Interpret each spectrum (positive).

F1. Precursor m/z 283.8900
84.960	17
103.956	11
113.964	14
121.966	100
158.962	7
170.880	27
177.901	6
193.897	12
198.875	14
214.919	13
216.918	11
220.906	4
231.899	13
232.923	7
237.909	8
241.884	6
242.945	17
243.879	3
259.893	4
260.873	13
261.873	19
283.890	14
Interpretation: Reads as inorganic or metal-containing ion. Confidence 0.80. Observed at 643 s.

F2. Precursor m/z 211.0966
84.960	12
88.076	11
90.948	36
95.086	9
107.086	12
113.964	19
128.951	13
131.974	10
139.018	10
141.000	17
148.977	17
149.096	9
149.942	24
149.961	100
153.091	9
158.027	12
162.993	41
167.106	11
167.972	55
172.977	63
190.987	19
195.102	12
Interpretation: Best ion formula, uncertain: C11H15O4+. This spectrum alone may not be enough to confirm it. Some main peaks are unassigned, so the spectrum may be mixed. Observed at 646 s.

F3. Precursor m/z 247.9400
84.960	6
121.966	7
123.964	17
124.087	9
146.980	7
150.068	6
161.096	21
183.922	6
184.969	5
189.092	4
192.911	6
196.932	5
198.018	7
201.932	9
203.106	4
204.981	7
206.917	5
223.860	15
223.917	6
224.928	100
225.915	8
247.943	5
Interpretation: Reads as inorganic or metal-containing ion. Confidence 0.80. Observed at 648 s.

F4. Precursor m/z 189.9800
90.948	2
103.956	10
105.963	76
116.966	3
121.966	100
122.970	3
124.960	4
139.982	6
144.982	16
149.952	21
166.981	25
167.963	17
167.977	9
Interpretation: Reads as inorganic or metal-containing ion. Confidence 0.80. Observed at 650 s.

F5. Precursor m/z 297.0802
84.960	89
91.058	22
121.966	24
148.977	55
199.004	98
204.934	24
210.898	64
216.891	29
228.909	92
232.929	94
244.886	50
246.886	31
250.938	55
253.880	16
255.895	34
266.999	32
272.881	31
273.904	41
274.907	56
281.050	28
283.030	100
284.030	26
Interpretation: Probably not a sample metabolite as such: iron adduct ion, FeC10H25O4S+. Confidence 0.70. Observed at 650 s.

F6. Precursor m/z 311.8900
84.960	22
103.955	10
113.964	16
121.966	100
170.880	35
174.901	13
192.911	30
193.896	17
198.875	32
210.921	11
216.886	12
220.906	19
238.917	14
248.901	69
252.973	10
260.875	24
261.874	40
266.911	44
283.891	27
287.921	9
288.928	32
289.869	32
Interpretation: Reads as inorganic or metal-containing ion. Confidence 0.80. Observed at 651 s.

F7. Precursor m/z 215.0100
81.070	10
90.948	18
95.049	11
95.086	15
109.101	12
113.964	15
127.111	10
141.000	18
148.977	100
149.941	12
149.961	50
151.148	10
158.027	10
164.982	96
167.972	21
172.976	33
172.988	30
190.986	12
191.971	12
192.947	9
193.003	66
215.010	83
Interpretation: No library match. No confident formula. Observed at 654 s.

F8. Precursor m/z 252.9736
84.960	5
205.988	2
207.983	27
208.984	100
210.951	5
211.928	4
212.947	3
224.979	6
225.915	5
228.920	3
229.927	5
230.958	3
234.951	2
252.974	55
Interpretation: Reads as inorganic or metal-containing ion. Confidence 0.80. Observed at 657 s.

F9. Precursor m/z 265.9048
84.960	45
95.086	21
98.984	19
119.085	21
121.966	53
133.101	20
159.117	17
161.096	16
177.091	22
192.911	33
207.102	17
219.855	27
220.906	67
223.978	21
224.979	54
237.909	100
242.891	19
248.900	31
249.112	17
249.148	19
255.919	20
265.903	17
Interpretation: Reads as inorganic or metal-containing ion. Confidence 0.80. Observed at 658 s.

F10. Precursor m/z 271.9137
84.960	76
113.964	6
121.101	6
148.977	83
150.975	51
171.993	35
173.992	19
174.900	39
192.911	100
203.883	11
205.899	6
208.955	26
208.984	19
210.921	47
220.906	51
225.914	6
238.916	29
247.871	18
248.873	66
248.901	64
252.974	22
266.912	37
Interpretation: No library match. No confident formula. Observed at 661 s.

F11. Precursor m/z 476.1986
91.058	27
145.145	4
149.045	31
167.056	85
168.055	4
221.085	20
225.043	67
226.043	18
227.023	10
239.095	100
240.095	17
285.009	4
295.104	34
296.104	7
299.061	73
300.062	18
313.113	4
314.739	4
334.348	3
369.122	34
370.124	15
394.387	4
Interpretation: Reads as siloxane background ion. Confidence 0.95. Observed at 662 s.

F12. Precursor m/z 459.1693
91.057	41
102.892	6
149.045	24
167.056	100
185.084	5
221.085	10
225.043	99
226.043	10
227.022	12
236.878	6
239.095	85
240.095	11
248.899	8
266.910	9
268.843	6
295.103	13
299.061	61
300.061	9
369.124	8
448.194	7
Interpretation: Reads as siloxane background ion. Confidence 0.95. Observed at 664 s.

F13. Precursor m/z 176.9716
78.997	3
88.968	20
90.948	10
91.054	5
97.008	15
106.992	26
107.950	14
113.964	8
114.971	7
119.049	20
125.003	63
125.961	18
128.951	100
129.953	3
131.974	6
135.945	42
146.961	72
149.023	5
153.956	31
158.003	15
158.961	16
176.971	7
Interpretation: Reads as inorganic or metal-containing ion. Confidence 0.80. Observed at 665 s.

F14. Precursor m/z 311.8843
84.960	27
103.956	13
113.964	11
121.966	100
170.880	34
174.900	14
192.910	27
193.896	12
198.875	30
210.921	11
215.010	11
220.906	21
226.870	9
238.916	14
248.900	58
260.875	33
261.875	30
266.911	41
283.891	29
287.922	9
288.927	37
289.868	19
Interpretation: Reads as inorganic or metal-containing ion. Confidence 0.80. Observed at 669 s.

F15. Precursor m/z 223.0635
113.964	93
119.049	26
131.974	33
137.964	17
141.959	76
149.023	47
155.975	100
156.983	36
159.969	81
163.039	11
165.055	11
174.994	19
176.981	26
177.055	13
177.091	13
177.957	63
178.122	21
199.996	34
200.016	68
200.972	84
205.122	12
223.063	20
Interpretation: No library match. No confident formula. Observed at 669 s.

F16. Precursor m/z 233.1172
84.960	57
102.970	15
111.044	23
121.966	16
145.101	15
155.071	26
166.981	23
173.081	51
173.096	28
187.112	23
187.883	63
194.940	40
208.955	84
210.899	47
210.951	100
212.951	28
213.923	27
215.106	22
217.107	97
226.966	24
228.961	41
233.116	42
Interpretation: Best ion formula, uncertain: C14H17O3+. This spectrum alone may not be enough to confirm it. Some main peaks are unassigned, so the spectrum may be mixed. Observed at 674 s.

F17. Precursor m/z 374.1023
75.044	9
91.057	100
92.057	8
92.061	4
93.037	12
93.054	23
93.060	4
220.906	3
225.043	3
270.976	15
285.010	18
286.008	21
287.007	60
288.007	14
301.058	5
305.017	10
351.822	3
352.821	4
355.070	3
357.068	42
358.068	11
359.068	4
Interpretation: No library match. No confident formula. Observed at 675 s.

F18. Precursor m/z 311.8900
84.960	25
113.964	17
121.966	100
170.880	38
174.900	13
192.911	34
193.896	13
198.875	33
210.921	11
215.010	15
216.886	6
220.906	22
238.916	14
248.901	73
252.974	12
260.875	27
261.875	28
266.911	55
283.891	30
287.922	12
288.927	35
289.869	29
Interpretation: Reads as inorganic or metal-containing ion. Confidence 0.80. Observed at 675 s.

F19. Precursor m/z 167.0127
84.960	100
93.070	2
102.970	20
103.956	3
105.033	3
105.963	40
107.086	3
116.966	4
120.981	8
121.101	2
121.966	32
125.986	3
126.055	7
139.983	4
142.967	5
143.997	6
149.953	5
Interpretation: Reads as inorganic or metal-containing ion. Confidence 0.80. Observed at 680 s.

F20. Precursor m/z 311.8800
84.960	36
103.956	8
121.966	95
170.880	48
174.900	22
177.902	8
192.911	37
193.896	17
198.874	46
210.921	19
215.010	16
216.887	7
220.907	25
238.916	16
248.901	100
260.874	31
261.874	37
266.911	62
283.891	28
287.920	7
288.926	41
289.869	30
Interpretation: Reads as inorganic or metal-containing ion. Confidence 0.80. Observed at 683 s.

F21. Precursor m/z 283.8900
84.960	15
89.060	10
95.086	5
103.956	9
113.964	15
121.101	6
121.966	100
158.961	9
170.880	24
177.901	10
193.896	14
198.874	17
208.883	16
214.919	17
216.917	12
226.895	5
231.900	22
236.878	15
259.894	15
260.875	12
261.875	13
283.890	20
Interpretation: Reads as inorganic or metal-containing ion. Confidence 0.80. Observed at 691 s.

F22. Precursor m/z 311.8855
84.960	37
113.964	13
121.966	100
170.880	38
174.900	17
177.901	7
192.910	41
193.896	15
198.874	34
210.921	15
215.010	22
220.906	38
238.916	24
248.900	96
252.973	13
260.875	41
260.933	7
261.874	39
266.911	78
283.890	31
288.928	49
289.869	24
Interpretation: Reads as inorganic or metal-containing ion. Confidence 0.80. Observed at 695 s.

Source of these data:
Mass spectrometer: Q Exactive
Run type: blank
Study: ONR RatStudy
MassIVE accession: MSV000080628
